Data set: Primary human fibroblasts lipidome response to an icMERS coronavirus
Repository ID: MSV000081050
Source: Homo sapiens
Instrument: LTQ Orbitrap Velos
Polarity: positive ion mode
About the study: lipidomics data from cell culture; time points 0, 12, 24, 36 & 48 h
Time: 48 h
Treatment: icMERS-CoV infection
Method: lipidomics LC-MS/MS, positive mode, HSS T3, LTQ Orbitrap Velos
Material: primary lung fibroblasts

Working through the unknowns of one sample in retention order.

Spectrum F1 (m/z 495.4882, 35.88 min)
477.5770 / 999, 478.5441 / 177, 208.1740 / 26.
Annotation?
Ion formula C31H63N2O2+; adduct and structure open. A better scan would help confirm this. Much of the strong signal is not assigned to this ion.

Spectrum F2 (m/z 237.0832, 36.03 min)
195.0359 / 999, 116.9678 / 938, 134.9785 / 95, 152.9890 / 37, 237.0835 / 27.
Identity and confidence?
Probably not a sample metabolite as such: calcium adduct ion, CaC8H21O3S+.

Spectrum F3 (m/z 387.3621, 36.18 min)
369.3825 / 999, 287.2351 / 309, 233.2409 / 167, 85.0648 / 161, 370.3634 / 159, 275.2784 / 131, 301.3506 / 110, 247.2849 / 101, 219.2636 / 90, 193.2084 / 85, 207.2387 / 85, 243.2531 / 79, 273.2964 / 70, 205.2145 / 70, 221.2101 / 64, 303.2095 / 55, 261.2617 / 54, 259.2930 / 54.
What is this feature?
Ion formula C27H47O+; adduct and structure open. A better scan would help confirm this. Much of the strong signal is not assigned to this ion.

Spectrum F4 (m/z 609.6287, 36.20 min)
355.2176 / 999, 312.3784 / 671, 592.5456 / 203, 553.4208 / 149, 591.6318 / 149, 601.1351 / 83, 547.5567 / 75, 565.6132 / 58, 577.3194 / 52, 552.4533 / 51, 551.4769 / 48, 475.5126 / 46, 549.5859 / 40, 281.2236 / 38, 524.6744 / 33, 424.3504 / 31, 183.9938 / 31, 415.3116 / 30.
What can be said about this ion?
Reads as siloxane background ion. A better scan would help confirm this.

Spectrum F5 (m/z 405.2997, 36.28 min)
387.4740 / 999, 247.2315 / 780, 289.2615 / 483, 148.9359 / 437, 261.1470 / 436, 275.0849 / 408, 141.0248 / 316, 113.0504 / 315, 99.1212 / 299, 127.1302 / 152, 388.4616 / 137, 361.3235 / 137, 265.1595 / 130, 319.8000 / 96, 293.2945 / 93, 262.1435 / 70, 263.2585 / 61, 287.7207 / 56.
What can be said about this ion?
Tentative composition C25H41O4+. A better scan would help confirm this. Much of the strong signal is not assigned to this ion.

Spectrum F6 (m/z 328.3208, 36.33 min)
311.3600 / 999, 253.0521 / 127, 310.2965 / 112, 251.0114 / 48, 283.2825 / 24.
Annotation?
Ion formula C20H42NO2+; adduct and structure open. Much of the strong signal is not assigned to this ion.

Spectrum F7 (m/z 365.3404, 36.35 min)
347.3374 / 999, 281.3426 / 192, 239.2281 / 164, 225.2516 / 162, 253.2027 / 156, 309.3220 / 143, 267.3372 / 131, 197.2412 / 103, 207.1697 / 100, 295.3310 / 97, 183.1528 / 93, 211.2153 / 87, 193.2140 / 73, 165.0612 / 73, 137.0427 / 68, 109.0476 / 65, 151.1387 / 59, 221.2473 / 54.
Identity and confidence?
Ion formula C24H45O2+; adduct and structure open. A better scan would help confirm this. Much of the strong signal is not assigned to this ion.

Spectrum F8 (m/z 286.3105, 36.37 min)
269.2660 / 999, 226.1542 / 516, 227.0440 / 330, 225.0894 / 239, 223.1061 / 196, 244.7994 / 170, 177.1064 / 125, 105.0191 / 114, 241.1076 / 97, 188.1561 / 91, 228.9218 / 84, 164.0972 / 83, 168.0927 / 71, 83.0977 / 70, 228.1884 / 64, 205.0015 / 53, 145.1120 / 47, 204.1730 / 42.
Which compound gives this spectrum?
Tentative composition C18H40NO+. A better scan would help confirm this. Much of the strong signal is not assigned to this ion.

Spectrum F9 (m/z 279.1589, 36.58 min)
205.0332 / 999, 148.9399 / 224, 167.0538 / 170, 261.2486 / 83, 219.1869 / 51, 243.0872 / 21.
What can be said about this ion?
Ion formula C16H23O4+; adduct and structure open. A better scan would help confirm this. Much of the strong signal is not assigned to this ion.

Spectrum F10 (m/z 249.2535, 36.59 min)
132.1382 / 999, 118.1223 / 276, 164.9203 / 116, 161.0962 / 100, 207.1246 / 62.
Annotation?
Low-mass fragments fit 132.1382 C7H18NO+, 118.1223 C6H16NO+. Formula: undetermined. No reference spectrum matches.

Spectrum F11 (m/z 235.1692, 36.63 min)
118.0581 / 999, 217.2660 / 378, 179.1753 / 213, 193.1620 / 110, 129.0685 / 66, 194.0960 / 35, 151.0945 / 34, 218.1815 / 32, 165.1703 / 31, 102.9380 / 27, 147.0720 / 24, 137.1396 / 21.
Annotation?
Tentative composition C15H23O2+. A better scan would help confirm this. Much of the strong signal is not assigned to this ion.

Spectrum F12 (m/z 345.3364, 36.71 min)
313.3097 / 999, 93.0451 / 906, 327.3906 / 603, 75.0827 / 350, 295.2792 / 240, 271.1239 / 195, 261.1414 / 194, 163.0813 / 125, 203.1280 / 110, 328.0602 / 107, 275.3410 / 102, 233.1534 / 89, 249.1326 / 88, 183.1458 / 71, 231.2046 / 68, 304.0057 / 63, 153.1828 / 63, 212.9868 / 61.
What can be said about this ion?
Losses from the precursor: CH4O to 313.3097. Tentative composition C21H45O3+. Much of the strong signal is not assigned to this ion.

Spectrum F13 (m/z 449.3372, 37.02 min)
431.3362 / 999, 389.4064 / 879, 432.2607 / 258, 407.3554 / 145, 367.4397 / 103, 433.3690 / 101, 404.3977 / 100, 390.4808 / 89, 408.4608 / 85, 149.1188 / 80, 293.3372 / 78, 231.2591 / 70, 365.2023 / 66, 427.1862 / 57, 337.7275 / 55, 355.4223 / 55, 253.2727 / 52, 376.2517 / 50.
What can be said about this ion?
Tentative composition C26H45N2O4+. A better scan would help confirm this. Much of the strong signal is not assigned to this ion.

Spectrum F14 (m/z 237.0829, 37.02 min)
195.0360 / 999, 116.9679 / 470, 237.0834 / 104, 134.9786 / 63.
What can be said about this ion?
Probably not a sample metabolite as such: calcium adduct ion, CaC8H21O3S+.

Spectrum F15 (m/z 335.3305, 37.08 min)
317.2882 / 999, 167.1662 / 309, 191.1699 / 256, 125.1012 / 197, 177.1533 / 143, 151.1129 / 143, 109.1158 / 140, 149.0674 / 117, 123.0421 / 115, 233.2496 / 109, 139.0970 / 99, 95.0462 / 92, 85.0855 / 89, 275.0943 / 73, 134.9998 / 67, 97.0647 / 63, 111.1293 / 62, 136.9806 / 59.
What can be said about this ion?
Ion formula C23H43O+; adduct and structure open. A better scan would help confirm this. Much of the strong signal is not assigned to this ion.
